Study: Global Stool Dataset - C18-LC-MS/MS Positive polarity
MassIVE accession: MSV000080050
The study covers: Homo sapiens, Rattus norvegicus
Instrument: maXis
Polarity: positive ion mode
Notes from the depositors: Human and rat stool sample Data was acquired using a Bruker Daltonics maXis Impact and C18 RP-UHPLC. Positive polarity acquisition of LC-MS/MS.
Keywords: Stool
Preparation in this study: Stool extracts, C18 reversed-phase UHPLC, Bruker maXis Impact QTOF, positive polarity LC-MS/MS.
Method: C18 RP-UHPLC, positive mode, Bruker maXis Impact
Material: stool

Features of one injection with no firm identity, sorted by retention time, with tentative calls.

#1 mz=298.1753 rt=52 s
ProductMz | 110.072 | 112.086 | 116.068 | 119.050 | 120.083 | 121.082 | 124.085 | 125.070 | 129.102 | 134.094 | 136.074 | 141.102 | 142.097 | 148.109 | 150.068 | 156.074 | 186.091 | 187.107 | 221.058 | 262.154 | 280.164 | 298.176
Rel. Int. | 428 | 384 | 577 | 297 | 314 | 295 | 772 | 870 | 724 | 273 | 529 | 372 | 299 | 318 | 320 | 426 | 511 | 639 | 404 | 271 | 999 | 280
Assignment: Mass differences fit H2O to 280.164, 2 H2O to 262.154.

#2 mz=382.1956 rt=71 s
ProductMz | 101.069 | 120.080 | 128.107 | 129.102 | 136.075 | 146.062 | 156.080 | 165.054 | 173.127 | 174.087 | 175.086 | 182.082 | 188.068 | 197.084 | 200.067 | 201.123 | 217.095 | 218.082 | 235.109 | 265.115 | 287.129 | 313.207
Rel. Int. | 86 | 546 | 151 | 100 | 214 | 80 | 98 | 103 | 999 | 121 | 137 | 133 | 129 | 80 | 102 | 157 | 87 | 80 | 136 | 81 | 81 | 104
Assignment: Tentative composition C18H28N3O6+. This spectrum alone may not be enough to confirm it.
Peak assignments: 101.069: C4H9N2O+; 120.080: C8H10N+; 128.107: C7H14NO+; 129.102: C6H13N2O+; 136.075: C8H10NO+; 146.062: C9H8NO+; 156.080: C11H10N+; 173.127: C8H17N2O2+; 174.087: C6H12N3O3+; 175.086: C10H11N2O+; 182.082: C9H12NO3+; 188.068: C6H10N3O4+; 200.067: C7H10N3O4+; 201.123: C9H17N2O3+; 218.082: C12H12NO3+; 235.109: C12H15N2O3+; 287.129: C17H19O4+ (CH9N3O2 lost)

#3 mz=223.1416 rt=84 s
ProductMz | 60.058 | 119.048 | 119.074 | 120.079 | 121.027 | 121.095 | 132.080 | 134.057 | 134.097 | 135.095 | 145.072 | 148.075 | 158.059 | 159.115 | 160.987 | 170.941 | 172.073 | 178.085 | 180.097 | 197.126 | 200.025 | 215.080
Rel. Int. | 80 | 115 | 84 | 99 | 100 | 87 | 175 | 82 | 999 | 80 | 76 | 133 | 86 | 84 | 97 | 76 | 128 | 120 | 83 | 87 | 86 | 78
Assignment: Mass differences fit C2H7N to 178.085, C3H9NO2 to 132.080.

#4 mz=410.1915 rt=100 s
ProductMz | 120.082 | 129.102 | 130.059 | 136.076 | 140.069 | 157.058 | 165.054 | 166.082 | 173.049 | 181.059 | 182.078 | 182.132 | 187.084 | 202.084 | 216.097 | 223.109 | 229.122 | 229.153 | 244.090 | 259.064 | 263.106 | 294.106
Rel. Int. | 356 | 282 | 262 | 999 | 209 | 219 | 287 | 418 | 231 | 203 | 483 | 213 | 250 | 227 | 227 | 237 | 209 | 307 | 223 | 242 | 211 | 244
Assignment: Tentative composition C19H28N3O7+. This spectrum alone may not be enough to confirm it.
Ranked candidates for C19H27N3O7 [M+H]+: Leu-Asp-Tyr, CC(C)CC(N)C(=O)NC(CC(=O)O)C(=O)NC(Cc1ccc(O)cc1)C(=O)O 0.13; Ile-Asp-Tyr, CCC(C)C(N)C(=O)NC(CC(=O)O)C(=O)NC(Cc1ccc(O)cc1)C(=O)O 0.07; other 0.80
Peak assignments: 120.082: C8H10N+; 129.102: C6H13N2O+; 136.076: C8H10NO+; 165.054: C9H9O3+; 166.082: C4H12N3O4+; 182.078: C4H12N3O5+; 202.084: C7H12N3O4+; 216.097: C8H14N3O4+; 223.109: C11H15N2O3+; 229.122: C15H17O2+; 229.153: C11H21N2O3+; 294.106: C13H16N3O5+

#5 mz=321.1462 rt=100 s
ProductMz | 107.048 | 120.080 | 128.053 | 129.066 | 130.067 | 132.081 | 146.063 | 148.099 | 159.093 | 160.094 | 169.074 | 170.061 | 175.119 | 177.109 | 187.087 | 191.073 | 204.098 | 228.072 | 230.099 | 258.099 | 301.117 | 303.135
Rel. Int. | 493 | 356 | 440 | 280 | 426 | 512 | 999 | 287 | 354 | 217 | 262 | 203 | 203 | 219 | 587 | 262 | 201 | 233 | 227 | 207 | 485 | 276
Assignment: Mass differences fit H2O to 303.135, C6H10O5 to 159.093.

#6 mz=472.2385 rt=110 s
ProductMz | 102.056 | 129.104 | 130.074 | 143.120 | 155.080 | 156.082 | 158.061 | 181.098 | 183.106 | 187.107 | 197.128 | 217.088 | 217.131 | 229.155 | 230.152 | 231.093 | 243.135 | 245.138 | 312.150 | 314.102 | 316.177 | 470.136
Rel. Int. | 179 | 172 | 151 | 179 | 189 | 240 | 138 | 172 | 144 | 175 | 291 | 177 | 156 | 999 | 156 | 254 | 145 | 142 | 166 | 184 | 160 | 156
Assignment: Fragments with one fitting formula: 102.056 C4H8NO2+.

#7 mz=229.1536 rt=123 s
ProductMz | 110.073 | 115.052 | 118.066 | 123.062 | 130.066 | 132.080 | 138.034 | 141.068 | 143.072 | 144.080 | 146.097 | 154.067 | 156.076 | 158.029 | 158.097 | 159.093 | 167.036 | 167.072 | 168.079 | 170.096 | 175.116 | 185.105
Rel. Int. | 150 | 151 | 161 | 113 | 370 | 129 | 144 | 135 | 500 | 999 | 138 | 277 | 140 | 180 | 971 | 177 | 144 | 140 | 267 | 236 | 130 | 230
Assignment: Candidate ion formulas, none certain: C11H21N2O3+ (64% of fragment height).

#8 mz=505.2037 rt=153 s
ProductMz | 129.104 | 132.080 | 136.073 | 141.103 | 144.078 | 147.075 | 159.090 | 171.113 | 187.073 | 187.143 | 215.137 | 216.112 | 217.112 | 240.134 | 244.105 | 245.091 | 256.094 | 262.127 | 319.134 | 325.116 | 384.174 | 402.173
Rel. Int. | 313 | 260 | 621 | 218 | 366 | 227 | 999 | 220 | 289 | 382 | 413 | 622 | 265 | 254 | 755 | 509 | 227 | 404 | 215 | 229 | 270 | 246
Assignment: Fragments with one fitting formula: 147.075 C5H11N2O3+. Candidate ion formulas, none certain: C21H33N2O12+ (100% of fragment height).

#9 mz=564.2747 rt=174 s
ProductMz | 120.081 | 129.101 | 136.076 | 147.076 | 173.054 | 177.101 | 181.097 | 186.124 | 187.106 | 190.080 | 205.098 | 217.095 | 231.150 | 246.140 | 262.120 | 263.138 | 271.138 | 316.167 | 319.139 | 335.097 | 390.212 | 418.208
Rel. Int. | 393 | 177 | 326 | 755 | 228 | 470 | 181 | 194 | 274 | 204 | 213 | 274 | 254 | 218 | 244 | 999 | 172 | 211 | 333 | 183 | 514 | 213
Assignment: Likely formula C26H37N5O9 ([M+H]+, ion C26H38N5O9+). This scan alone may not settle the call.
Ranked candidates for C26H37N5O9 [M+H]+: CC(NC(=O)C1CCCN1C(=O)C(NC(=O)C(Cc1ccccc1)NC(=O)C(N)CCC(=O)O)C(C)O)C(=O)O (in silico) 0.10; other 0.90
Peak assignments: 120.081: C8H10N+; 129.101: C6H13N2O+; 136.076: C8H10NO+; 147.076: C5H11N2O3+; 181.097: C9H13N2O2+; 186.124: C8H16N3O2+; 205.098: C11H13N2O2+; 231.150: C14H19N2O+; 262.120: C13H16N3O3+; 316.167: C17H22N3O3+

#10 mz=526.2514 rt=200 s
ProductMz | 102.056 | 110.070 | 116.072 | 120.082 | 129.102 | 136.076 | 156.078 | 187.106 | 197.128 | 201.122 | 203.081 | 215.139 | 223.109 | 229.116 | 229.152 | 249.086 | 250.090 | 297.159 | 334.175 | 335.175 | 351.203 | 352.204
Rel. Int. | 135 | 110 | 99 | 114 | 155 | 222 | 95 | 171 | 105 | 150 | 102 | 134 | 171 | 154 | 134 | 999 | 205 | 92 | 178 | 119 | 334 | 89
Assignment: Fragments with one fitting formula: 116.072 C5H10NO2+, 102.056 C4H8NO2+.

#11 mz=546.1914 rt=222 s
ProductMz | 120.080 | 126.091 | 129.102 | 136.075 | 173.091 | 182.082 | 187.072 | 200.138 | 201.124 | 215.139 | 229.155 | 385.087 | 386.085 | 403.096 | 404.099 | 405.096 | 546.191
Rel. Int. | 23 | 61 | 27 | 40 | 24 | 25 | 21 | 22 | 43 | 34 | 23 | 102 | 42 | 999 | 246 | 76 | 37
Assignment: Candidate ion formulas, none certain: C26H32N3O8S+ (100% of fragment height).

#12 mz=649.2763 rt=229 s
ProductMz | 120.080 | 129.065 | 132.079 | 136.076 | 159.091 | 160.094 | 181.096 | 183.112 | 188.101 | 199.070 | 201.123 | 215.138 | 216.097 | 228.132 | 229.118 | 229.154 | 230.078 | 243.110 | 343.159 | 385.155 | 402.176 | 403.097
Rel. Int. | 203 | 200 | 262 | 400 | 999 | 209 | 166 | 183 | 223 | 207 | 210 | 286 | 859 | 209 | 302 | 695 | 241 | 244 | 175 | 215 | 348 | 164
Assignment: Not annotated.

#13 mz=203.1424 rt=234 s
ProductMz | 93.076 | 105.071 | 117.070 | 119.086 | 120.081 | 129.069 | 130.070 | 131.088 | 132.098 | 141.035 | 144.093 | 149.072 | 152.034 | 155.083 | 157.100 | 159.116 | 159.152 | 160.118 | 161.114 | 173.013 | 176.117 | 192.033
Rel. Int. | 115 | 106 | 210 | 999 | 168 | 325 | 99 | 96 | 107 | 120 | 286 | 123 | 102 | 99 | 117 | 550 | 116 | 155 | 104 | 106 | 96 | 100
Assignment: Mass differences fit CO2 to 159.152, C2H6O to 157.100. Candidate ion formulas, none certain: C14H19O+ (47% of fragment height).

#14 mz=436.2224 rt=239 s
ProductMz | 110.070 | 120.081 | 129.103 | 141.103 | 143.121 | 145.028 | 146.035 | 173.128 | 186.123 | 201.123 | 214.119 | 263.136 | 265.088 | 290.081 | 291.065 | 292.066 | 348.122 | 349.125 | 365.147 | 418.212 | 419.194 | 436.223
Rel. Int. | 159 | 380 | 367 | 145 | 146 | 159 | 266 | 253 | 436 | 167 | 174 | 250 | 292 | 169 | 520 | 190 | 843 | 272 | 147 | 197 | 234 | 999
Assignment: Likely formula C25H29N3O4 ([M+H]+, ion C25H30N3O4+). This scan alone may not settle the call.
Ranked candidates for C25H29N3O4 [M+H]+: Cadabicine, O=C1C=Cc2ccc(O)c(c2)Oc2ccc(cc2)C=CC(=O)NCCCNCCCCN1 0.13; O=C1C=Cc2ccc(cc2)Oc2cc(ccc2O)C=CC(=O)NCCCNCCCCN1 (in silico) 0.06; other 0.81
Peak assignments: 110.070: C5H8N3+; 120.081: C8H10N+; 129.103: C6H13N2O+; 141.103: C7H13N2O+; 145.028: C9H5O2+; 146.035: C7H4N3O+; 173.128: C8H17N2O2+; 186.123: C8H16N3O2+; 201.123: C9H17N2O3+; 214.119: C9H16N3O3+; 265.088: C17H13O3+; 290.081: C18H12NO3+; 291.065: C18H11O4+; 348.122: C21H18NO4+ (C4H12N2 lost); 365.147: C21H21N2O4+ (C4H9N lost); 418.212: C25H28N3O3+ (H2O lost); 419.194: C25H27N2O4+ (NH3 lost); 436.223: C25H30N3O4+ precursor

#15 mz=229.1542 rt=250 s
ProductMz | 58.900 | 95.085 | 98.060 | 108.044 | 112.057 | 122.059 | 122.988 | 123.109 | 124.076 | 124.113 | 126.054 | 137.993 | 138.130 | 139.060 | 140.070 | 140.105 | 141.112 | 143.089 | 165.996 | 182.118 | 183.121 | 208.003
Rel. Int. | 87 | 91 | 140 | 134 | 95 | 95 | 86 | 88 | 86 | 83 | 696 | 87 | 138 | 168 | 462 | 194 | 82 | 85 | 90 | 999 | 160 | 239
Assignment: Fragments with one fitting formula: 124.113 C8H14N+. Candidate ion formulas, none certain: C11H21N2O3+ (50% of fragment height).

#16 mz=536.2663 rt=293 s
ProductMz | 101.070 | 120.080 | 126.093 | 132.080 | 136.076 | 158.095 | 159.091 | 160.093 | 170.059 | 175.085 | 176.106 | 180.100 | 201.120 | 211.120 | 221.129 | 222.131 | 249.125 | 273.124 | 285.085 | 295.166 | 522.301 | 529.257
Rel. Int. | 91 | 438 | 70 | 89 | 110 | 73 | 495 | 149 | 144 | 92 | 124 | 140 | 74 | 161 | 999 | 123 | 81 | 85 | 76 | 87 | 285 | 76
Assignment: Fragments with one fitting formula: 126.093 C7H12NO+, 101.070 C4H9N2O+.

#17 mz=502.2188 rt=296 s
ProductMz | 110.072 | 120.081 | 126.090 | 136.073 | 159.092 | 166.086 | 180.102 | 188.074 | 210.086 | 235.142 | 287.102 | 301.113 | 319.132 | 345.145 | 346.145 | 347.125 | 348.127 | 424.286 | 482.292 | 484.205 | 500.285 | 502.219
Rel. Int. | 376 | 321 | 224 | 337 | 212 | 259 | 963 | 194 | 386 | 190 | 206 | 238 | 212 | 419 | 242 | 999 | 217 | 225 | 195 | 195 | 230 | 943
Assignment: Mass differences fit H2O to 484.205.

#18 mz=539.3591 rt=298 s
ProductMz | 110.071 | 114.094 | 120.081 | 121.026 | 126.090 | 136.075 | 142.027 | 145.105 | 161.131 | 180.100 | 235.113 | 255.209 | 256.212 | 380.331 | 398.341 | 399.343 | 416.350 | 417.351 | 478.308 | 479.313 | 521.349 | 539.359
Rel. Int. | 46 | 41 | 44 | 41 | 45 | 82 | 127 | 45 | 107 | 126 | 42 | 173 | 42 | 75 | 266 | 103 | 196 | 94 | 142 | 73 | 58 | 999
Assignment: Tentatively CC1CCC2(NC1)OC1CC3C4CCC5CC(OP(=O)(O)OCCN)CCC5(C)C4CCC3(C)C1C2C (C29H51N2O5P, [M+H]+).
Ranked candidates for C29H51N2O5P [M+H]+: CC1CCC2(NC1)OC1CC3C4CCC5CC(OP(=O)(O)OCCN)CCC5(C)C4CCC3(C)C1C2C 0.51; other 0.49
Peak assignments: 120.081: C8H10N+; 126.090: C7H12NO+; 136.075: C8H10NO+; 142.027: C2H9NO4P+; 161.131: C12H17+; 235.113: C17H15O+; 398.341: C27H44NO+; 478.308: C27H45NO4P+ (C2H7NO lost); 521.349: C29H50N2O4P+ (H2O lost); 539.359: C29H52N2O5P+ precursor

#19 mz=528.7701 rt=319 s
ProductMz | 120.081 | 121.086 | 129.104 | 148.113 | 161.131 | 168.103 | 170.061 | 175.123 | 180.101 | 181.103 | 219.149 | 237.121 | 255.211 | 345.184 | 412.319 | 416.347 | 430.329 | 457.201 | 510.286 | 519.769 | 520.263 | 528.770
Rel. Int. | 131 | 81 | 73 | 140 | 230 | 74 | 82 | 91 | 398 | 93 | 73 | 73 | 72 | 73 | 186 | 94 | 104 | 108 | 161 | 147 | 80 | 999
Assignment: Fragments with one fitting formula: 148.113 C10H14N+, 129.104 C6H13N2O+.

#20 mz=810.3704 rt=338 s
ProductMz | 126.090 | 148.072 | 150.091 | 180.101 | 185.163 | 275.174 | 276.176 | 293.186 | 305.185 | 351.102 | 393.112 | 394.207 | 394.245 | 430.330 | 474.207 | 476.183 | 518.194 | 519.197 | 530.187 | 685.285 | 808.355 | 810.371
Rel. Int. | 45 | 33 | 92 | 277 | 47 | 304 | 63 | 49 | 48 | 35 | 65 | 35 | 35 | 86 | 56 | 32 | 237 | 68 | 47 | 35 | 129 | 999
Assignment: Not annotated.

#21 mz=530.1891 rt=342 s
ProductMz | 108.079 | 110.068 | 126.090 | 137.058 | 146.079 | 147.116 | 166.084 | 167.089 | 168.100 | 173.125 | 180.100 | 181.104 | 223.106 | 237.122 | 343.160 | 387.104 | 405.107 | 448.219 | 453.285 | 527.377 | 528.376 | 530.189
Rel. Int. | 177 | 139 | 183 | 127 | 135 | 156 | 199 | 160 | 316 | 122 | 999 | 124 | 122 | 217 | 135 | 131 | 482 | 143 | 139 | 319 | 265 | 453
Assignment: Not annotated.

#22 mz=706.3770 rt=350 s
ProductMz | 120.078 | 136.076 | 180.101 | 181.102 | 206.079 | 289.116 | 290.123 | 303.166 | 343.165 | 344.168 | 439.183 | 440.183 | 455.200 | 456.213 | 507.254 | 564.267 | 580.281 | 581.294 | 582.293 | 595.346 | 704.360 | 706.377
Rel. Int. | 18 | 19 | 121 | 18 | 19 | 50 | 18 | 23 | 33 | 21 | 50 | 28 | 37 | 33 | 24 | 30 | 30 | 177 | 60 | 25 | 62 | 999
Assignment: Candidate ion formulas, none certain: C44H52NO7+ (96% of fragment height).
